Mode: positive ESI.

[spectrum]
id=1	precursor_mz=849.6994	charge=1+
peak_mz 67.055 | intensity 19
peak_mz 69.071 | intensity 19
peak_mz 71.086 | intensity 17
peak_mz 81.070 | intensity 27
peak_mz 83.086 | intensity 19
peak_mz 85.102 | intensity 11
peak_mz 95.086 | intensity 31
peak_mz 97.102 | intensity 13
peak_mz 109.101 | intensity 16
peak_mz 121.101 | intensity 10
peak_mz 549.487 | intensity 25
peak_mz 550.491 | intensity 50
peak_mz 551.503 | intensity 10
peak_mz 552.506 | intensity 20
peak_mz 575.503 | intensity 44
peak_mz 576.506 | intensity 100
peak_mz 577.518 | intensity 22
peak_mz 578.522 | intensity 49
Fragments with one fitting formula: 97.102 C7H13+, 95.086 C7H11+, 85.102 C6H13+, 83.086 C6H11+, 81.070 C6H9+, 71.086 C5H11+, 69.071 C5H9+, 67.055 C5H7+. No formula scored well. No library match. CE 25.

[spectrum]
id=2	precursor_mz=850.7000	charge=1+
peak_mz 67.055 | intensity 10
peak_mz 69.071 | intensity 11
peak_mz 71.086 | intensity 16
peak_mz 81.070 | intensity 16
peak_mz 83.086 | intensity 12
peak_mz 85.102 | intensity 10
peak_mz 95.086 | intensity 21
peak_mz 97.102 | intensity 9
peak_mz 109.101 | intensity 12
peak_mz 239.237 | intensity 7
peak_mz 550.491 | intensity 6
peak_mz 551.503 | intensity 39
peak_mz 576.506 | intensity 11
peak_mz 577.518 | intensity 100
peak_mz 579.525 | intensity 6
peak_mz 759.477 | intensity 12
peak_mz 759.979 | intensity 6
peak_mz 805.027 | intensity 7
Fragments with one fitting formula: 97.102 C7H13+, 95.086 C7H11+, 85.102 C6H13+, 83.086 C6H11+, 81.070 C6H9+, 71.086 C5H11+, 69.071 C5H9+, 67.055 C5H7+. No formula scored well. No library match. CE 25.

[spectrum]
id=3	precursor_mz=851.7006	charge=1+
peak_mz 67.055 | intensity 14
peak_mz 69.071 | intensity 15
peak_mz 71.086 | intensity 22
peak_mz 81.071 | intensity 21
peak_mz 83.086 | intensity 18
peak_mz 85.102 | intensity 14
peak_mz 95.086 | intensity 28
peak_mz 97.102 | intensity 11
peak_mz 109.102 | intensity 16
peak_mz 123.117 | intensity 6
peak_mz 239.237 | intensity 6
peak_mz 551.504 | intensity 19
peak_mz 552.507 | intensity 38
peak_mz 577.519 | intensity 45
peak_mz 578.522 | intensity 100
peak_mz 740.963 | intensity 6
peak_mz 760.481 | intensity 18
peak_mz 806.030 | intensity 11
Fragments with one fitting formula: 109.102 C8H13+, 97.102 C7H13+, 95.086 C7H11+, 85.102 C6H13+, 83.086 C6H11+, 81.071 C6H9+, 71.086 C5H11+, 69.071 C5H9+, 67.055 C5H7+. No formula scored well. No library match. CE 25.

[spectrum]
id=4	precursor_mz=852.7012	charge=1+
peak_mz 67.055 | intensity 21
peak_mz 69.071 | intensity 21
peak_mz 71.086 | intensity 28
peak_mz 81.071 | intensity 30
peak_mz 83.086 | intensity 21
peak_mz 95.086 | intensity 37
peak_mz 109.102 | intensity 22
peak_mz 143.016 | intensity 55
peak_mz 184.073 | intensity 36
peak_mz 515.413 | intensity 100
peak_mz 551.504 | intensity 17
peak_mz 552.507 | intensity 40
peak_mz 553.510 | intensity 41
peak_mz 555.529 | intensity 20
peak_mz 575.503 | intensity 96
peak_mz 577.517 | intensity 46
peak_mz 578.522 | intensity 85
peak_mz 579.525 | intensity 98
Fragments with one fitting formula: 109.102 C8H13+, 95.086 C7H11+, 83.086 C6H11+, 81.071 C6H9+, 71.086 C5H11+, 69.071 C5H9+, 67.055 C5H7+. No formula scored well. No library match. CE 25.

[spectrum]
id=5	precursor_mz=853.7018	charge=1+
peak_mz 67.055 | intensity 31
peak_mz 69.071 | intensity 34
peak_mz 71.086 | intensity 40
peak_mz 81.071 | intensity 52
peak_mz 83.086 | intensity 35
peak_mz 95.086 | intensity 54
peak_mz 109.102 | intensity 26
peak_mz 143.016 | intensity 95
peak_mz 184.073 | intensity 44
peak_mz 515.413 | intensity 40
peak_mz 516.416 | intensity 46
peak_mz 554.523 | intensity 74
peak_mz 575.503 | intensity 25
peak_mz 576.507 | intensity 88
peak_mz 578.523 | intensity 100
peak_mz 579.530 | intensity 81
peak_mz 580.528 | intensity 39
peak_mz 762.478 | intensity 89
Fragments with one fitting formula: 109.102 C8H13+, 95.086 C7H11+, 83.086 C6H11+, 81.071 C6H9+, 71.086 C5H11+, 69.071 C5H9+, 67.055 C5H7+. No formula scored well. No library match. CE 25.

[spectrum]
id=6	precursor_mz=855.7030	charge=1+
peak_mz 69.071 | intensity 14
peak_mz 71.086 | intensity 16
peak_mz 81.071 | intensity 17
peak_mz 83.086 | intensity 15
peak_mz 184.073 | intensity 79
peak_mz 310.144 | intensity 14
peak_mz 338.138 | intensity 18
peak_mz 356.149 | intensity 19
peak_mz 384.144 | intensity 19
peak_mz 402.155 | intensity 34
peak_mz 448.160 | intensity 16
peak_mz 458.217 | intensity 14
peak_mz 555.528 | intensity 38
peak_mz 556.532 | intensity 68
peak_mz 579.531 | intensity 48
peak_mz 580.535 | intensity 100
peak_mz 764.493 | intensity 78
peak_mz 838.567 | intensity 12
Fragments with one fitting formula: 83.086 C6H11+, 81.071 C6H9+, 71.086 C5H11+, 69.071 C5H9+. No formula scored well. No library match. CE 25.

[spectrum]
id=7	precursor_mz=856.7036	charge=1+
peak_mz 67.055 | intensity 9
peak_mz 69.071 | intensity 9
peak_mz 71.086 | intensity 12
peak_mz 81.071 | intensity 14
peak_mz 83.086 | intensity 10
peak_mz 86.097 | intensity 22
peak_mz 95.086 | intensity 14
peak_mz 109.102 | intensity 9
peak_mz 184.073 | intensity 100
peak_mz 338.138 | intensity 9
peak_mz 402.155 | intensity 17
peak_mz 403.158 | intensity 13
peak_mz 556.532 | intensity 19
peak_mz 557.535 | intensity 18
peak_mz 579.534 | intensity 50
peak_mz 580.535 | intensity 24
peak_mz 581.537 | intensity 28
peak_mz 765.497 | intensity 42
Fragments with one fitting formula: 109.102 C8H13+, 95.086 C7H11+, 86.097 C5H12N+, 83.086 C6H11+, 81.071 C6H9+, 71.086 C5H11+, 69.071 C5H9+, 67.055 C5H7+. No formula scored well. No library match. CE 25.

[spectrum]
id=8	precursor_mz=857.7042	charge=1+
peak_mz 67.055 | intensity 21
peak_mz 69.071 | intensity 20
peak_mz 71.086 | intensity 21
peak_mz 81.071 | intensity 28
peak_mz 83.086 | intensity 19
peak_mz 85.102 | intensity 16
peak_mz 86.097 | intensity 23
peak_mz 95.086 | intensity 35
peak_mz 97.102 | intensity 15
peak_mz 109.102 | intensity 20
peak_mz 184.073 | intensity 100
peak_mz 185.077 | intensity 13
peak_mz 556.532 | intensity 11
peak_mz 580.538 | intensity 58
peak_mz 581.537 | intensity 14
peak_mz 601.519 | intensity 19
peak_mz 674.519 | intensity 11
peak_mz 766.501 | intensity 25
Fragments with one fitting formula: 109.102 C8H13+, 97.102 C7H13+, 95.086 C7H11+, 86.097 C5H12N+, 85.102 C6H13+, 83.086 C6H11+, 81.071 C6H9+, 71.086 C5H11+, 69.071 C5H9+, 67.055 C5H7+. No formula scored well. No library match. CE 25.

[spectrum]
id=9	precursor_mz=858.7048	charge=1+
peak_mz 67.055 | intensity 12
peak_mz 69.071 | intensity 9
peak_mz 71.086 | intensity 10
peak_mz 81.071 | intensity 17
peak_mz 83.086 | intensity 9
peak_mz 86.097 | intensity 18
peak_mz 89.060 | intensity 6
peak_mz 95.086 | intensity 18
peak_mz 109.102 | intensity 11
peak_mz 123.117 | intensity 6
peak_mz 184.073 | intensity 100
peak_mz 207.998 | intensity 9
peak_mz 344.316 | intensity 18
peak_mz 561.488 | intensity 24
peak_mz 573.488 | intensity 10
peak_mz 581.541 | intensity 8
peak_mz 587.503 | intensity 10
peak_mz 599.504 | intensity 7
Fragments with one fitting formula: 109.102 C8H13+, 95.086 C7H11+, 89.060 C4H9O2+, 86.097 C5H12N+, 83.086 C6H11+, 81.071 C6H9+, 71.086 C5H11+, 69.071 C5H9+, 67.055 C5H7+. No formula scored well. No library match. CE 25.

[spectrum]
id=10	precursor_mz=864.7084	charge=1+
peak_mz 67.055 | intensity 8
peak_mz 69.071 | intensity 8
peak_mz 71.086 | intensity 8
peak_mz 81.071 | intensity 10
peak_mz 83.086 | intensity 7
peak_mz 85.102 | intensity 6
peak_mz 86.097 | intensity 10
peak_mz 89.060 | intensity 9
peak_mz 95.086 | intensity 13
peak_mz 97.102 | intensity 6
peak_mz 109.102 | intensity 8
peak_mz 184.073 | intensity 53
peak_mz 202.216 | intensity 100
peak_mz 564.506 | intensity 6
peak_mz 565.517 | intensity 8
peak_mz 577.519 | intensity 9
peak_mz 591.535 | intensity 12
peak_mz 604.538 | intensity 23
Fragments with one fitting formula: 109.102 C8H13+, 97.102 C7H13+, 95.086 C7H11+, 89.060 C4H9O2+, 86.097 C5H12N+, 85.102 C6H13+, 83.086 C6H11+, 81.071 C6H9+, 71.086 C5H11+, 69.071 C5H9+, 67.055 C5H7+. No formula scored well. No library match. CE 25.

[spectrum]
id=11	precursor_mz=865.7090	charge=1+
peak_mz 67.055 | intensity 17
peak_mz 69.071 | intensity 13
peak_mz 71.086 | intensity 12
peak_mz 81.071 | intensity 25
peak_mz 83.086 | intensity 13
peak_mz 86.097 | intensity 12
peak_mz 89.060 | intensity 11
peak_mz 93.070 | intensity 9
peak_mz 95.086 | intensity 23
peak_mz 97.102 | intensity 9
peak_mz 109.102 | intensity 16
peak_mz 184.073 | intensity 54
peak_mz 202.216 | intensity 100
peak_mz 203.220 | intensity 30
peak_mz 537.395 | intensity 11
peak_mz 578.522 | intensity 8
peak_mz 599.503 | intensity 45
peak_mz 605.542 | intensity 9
Fragments with one fitting formula: 109.102 C8H13+, 97.102 C7H13+, 95.086 C7H11+, 93.070 C7H9+, 89.060 C4H9O2+, 86.097 C5H12N+, 83.086 C6H11+, 81.071 C6H9+, 71.086 C5H11+, 69.071 C5H9+, 67.055 C5H7+. No formula scored well. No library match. CE 25.

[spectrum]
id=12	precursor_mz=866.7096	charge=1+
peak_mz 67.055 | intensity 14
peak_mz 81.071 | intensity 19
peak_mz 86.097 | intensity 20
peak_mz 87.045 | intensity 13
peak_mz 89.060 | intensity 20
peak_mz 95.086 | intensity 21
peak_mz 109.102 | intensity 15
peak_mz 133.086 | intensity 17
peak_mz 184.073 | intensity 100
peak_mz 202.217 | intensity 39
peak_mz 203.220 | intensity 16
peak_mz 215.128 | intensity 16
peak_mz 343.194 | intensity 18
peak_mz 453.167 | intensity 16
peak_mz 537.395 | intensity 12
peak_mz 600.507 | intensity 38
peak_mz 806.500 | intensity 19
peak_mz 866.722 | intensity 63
Fragments with one fitting formula: 109.102 C8H13+, 95.086 C7H11+, 89.060 C4H9O2+, 87.045 C4H7O2+, 86.097 C5H12N+, 81.071 C6H9+, 67.055 C5H7+. No formula scored well. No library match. CE 25.

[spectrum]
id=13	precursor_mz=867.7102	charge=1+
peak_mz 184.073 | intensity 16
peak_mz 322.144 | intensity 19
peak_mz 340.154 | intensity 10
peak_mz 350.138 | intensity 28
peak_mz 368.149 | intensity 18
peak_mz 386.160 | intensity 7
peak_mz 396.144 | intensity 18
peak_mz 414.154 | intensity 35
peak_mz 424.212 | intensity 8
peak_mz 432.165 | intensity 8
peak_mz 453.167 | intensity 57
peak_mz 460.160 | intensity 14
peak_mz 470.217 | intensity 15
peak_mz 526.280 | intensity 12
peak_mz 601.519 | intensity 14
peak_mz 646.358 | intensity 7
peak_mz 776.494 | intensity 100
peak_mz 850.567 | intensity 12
No formula scored well. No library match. CE 25.

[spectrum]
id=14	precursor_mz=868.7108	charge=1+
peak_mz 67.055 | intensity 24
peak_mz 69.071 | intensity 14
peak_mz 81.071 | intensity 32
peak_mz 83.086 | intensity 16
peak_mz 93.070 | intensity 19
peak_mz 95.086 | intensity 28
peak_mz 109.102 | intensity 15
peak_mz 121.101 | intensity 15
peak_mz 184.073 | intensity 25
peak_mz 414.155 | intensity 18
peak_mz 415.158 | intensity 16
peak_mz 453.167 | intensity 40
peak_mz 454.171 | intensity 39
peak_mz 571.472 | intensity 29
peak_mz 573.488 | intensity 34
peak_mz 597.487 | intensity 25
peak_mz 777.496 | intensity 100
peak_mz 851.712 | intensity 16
Fragments with one fitting formula: 109.102 C8H13+, 95.086 C7H11+, 93.070 C7H9+, 83.086 C6H11+, 81.071 C6H9+, 69.071 C5H9+, 67.055 C5H7+. No formula scored well. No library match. CE 25.

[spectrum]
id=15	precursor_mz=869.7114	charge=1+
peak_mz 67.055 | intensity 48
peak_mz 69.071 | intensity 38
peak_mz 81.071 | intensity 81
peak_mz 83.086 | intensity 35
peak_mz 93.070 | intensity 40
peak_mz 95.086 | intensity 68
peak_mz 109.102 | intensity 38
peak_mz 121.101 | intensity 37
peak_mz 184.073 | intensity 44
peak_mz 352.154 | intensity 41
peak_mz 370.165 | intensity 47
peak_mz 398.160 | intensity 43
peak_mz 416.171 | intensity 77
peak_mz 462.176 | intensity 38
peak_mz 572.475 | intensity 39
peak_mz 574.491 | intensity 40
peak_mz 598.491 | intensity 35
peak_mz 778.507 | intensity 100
Fragments with one fitting formula: 109.102 C8H13+, 95.086 C7H11+, 93.070 C7H9+, 83.086 C6H11+, 81.071 C6H9+, 69.071 C5H9+, 67.055 C5H7+. No formula scored well. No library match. CE 25.

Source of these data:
Source: Mus musculus
Mass spectrometer: Thermo Q Exactive Plus Orbitrap
Material: liver
Treatment: 50 nm polystyrene nanoplastic
Dose: 100 mg/kg body weight weekly
Time: 12 weeks
This injection: condition: 50 nm; sample source: Liver
Dataset: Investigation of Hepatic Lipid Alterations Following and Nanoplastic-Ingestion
